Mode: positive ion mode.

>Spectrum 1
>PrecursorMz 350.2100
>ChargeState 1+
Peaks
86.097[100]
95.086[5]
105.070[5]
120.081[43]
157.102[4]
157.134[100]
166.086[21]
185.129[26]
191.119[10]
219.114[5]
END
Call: Fragments with one fitting formula: 157.134 C8H17N2O+, 120.081 C8H10N+, 105.070 C8H9+, 86.097 C5H12N+. Commonly read as 120.081 (phenylalanine immonium), 86.097 (leucine or isoleucine immonium), though other structures fit. No formula scored well. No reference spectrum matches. Eluted at 182 s.

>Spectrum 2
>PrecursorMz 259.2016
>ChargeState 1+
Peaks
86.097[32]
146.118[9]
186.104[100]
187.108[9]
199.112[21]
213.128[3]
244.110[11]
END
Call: Likely formula C13H26N2O3 ([M+H]+, ion C13H27N2O3+). Some main peaks are unassigned, so the spectrum may be mixed. Eluted at 184 s.

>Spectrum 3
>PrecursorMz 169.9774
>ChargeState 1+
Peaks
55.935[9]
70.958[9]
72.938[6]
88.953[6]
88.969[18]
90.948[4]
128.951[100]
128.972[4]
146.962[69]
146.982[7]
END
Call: Likely inorganic or metal-containing ion. Eluted at 184 s.

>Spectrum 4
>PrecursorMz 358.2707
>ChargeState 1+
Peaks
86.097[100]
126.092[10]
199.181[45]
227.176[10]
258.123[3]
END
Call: Likely formula C18H35N3O4 ([M+H]+, ion C18H36N3O4+). Eluted at 184 s.
Possible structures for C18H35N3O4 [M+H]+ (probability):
Leu-leu-leu, CC(C)CC(N)C(=O)NC(CC(C)C)C(=O)NC(CC(C)C)C(=O)O (0.15)
Ile-Ile-Ile, CCC(C)C(N)C(=O)NC(C(=O)NC(C(=O)O)C(C)CC)C(C)CC (0.04)
other (0.81)
Peak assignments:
86.097 = C5H12N+
126.092 = C7H12NO+
199.181 = C11H23N2O+ (loss of C7H13NO3)
227.176 = C12H23N2O2+ (loss of C6H13NO2)

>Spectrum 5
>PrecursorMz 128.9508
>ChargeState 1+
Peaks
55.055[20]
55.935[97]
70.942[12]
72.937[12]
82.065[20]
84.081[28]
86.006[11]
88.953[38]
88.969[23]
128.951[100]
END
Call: Likely inorganic or metal-containing ion. Eluted at 185 s.

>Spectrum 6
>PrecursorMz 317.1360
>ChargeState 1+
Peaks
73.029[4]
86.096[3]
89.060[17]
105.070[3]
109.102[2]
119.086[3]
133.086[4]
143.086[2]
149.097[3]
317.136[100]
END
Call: Fragments with one fitting formula: 149.097 C10H13O+, 143.086 C11H11+, 133.086 C6H13O3+, 119.086 C9H11+, 109.102 C8H13+, 105.070 C8H9+, 89.060 C4H9O2+, 86.096 C5H12N+, 73.029 C3H5O2+. Commonly read as 133.086 (polyethylene glycol unit), 89.060 (polyethylene glycol unit), 86.096 (leucine or isoleucine immonium), though other structures fit. No formula scored well. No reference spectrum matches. Eluted at 185 s.

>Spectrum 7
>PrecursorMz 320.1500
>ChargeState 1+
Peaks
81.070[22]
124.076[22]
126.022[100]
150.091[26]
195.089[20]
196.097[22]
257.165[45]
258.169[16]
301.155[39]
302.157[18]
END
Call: Ion formula probably C17H22NO5+. This spectrum alone may not be enough to confirm it. Eluted at 186 s.

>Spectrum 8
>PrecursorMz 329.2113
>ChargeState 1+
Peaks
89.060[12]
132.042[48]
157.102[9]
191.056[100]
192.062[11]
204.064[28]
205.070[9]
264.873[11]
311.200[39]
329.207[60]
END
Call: The ion is C21H29O3+. Eluted at 186 s.

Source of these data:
Species: Rattus norvegicus
Mass spectrometer: Q Exactive
Study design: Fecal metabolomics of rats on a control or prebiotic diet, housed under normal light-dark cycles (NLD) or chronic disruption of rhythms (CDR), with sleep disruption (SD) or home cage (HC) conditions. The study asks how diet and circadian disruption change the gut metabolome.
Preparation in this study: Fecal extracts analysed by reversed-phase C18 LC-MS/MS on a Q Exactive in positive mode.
Material: feces
Treatment: control diet
Setting: chronic disruption of rhythms
Project: ONR Primary - Rat - fecal
